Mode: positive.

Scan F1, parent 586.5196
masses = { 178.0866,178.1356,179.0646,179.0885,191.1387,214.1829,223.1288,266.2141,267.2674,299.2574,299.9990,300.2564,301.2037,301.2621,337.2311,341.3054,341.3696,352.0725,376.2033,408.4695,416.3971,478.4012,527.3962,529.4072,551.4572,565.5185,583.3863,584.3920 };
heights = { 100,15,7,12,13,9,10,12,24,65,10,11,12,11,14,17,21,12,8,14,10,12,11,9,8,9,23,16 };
Formula candidates: C38H68NO3+ 0.72. The first would be C38H67NO3 as [M+H]+. If C38H68NO3+: peaks explained: 341.3054 C21H41O3+, 299.2574 C18H35O3+, 267.2674 C18H35O+, 178.0866 C10H12NO2+. RT = 10.6 min

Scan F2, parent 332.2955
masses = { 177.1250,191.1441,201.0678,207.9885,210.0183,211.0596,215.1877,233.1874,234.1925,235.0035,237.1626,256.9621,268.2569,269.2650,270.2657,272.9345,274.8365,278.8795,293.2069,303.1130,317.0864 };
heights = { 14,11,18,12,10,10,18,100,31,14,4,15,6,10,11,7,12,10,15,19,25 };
Ion formula probably C22H38NO+. A better scan would help confirm this. Some main peaks are unassigned, so the spectrum may be mixed. RT = 6.0 min

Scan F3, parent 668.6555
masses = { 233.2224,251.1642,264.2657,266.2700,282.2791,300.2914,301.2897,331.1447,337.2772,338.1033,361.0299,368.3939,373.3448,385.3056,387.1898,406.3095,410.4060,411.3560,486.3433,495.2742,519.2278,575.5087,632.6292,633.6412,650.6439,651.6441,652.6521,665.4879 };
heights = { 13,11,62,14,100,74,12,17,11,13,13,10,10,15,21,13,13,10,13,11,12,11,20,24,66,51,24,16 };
Tentatively the lipid Cer 42:0;O3 (C42H85NO4, [M+H]+). Some main peaks are unassigned, so the spectrum may be mixed. RT = 10.6 min

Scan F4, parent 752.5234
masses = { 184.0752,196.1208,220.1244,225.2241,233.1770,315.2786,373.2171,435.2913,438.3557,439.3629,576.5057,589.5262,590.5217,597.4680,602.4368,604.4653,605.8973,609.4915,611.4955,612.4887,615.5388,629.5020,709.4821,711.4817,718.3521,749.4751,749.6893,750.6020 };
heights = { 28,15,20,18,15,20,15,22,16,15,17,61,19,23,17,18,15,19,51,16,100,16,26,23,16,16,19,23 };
Ion formula probably C40H76NNaO8P+. A better scan would help confirm this. RT = 9.9 min

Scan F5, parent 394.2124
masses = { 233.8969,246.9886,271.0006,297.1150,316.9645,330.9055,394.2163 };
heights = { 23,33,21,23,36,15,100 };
Ion formula probably C23H28N3O3+. Another ion of the same compound would help confirm this. RT = 2.8 min

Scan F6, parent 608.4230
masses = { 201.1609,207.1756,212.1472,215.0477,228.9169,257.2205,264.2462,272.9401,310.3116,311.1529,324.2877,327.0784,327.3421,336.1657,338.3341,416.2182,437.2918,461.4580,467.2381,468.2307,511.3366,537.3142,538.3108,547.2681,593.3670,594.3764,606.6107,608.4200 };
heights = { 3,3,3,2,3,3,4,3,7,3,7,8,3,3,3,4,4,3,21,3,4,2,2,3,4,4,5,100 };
Ion formula probably C36H60NNaO3P+. Another ion of the same compound would help confirm this. RT = 10.7 min

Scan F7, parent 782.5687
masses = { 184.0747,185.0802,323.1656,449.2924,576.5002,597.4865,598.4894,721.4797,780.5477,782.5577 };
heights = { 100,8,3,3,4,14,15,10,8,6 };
ann = ["C12H10NO+","","","","C36H66NO4+","","","","",""]
C44H81NO8P+; most likely C44H80NO8P as [M+H]+. No structure assigned. Class: Glycerophospholipids. RT = 9.9 min

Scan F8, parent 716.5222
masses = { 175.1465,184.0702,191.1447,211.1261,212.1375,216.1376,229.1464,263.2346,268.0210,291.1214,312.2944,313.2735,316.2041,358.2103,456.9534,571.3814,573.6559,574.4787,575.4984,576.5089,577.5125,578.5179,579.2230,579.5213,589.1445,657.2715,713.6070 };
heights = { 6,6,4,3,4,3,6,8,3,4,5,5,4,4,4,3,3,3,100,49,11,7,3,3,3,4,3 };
The ion is C39H75NO8P+. RT = 8.2 min

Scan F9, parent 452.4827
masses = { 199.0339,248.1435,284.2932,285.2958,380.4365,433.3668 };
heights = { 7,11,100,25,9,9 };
ann = ["","","C18H38NO+","","",""]
[M+H]+ of C30H61NO; a weak lead is N-dodecyloctadecanamide, CCCCCCCCCCCCCCCCCC(=O)NCCCCCCCCCCCC or something close to it. RT = 11.3 min.
Chance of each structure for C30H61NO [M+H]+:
  N-dodecyloctadecanamide, CCCCCCCCCCCCCCCCCC(=O)NCCCCCCCCCCCC: 0.53
  N-dodecyl-16-methylheptadecanamide, CCCCCCCCCCCCNC(=O)CCCCCCCCCCCCCCC(C)C: 0.06
  not listed: 0.41

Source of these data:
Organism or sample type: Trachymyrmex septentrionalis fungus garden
Instrument: maXis
Sample metadata: extract: dichloromethane/methanol; method: C18 reversed phase, ESI, maXis Q-TOF; material: fungus garden
Dataset: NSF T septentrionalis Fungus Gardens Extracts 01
